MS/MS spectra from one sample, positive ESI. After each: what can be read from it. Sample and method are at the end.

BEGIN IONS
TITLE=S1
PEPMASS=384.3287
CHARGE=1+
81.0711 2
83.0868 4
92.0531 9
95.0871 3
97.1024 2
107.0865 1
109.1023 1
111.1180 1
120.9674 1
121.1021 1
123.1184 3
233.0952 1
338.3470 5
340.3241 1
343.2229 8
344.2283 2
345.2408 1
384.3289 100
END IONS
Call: By mass alone: 121.1021 C9H13+, 111.1180 C8H15+, 109.1023 C8H13+, 107.0865 C8H11+. RT 337 s.

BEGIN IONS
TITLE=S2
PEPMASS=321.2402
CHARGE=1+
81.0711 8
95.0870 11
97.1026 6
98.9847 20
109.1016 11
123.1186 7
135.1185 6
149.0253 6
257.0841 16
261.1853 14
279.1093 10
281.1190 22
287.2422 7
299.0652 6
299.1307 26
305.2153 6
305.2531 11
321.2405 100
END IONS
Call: Tentative composition C18H34NaO3+. This scan alone may not settle the call. RT 340 s.

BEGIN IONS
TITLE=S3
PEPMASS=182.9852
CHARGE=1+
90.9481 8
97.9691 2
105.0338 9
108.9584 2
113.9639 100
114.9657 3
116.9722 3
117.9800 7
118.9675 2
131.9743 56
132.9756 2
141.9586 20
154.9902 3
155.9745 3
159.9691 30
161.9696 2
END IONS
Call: Likely inorganic or metal-containing ion. (p = 0.80). RT 333 s.

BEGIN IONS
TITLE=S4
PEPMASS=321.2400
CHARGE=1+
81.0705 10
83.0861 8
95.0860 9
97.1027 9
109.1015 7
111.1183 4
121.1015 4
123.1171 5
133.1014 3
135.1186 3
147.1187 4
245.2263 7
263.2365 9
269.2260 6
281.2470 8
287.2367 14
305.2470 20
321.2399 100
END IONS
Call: C18H34NaO3+; most likely C18H34O3 as [M+Na]+. No structure assigned. RT 334 s.

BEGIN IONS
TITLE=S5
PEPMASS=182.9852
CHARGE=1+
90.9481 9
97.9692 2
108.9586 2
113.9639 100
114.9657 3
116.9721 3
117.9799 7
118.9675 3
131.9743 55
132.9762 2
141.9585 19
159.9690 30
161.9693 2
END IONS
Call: Likely inorganic or metal-containing ion. (p = 0.80). RT 339 s.

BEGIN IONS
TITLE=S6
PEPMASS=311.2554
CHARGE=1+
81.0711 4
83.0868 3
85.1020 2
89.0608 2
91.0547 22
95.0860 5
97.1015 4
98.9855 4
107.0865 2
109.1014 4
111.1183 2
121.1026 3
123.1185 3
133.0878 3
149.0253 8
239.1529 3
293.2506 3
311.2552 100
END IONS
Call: Tentative composition C17H36NaO3+. RT 334 s.

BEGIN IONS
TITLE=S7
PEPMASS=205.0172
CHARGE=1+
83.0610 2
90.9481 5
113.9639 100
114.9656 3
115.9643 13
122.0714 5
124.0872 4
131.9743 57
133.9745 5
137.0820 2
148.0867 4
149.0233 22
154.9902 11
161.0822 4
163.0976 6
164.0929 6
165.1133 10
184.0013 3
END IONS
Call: Likely iron adduct ion: FeC7H9N4+. (p = 0.77). RT 343 s.

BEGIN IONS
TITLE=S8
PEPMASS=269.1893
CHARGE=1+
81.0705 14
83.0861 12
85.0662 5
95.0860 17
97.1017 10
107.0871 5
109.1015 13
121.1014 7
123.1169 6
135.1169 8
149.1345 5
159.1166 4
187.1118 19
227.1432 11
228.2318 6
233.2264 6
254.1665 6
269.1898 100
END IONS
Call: Tentative composition C19H25O+. This scan alone may not settle the call. (p = 0.71). RT 335 s.
Fragment ions: m/z 81.0705 C6H9+; m/z 83.0861 C6H11+; m/z 95.0860 C7H11+; m/z 97.1017 C7H13+; m/z 109.1015 C8H13+; m/z 121.1014 C9H13+; m/z 123.1169 C9H15+; m/z 135.1169 C10H15+; m/z 159.1166 C12H15+; m/z 187.1118 C13H15O+ (loss of C6H10); m/z 227.1432 C16H19O+ (loss of C3H6); m/z 254.1665 C18H22O+•; m/z 269.1898 C19H25O+ precursor

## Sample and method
Listed for the study as a whole: Homo sapiens, environmental samples
Mass spectrometer: Orbitrap (Q-Exactive)
Preparation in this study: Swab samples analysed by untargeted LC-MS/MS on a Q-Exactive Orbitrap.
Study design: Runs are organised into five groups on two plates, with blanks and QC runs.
Material: swab
